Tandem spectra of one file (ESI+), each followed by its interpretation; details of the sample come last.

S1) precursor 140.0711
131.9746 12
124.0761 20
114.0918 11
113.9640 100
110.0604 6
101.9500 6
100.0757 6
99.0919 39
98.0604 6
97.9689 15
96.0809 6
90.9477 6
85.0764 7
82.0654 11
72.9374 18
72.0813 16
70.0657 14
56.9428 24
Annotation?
Composition C7H10NO2+; not identified further. This ion alone may not settle the call. Much of the strong signal is not assigned to this ion. Observed at 36 s.

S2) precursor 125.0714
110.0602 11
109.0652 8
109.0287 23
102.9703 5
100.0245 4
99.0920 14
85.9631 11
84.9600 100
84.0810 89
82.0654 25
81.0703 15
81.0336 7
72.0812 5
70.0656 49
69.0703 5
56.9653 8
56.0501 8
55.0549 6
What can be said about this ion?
Tentative composition C6H9N2O+. A better scan would help confirm this. Much of the strong signal is not assigned to this ion. Observed at 35 s.

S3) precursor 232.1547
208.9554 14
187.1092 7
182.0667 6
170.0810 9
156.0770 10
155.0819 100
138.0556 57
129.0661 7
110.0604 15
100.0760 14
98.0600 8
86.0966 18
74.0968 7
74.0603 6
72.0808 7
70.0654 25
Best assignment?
Composition C11H22NO4+; not identified further. A better scan would help confirm this. Much of the strong signal is not assigned to this ion. Observed at 35 s.

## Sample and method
Organism: Homo sapiens
MS platform: Q Exactive
Treatment: hydrogen peroxide bleaching
Material: tooth crown (enamel and dentin)
Method: C18 LC-MS/MS positive mode DDA, Q Exactive
Data set: phase 3 300 human teeth samples
Tags: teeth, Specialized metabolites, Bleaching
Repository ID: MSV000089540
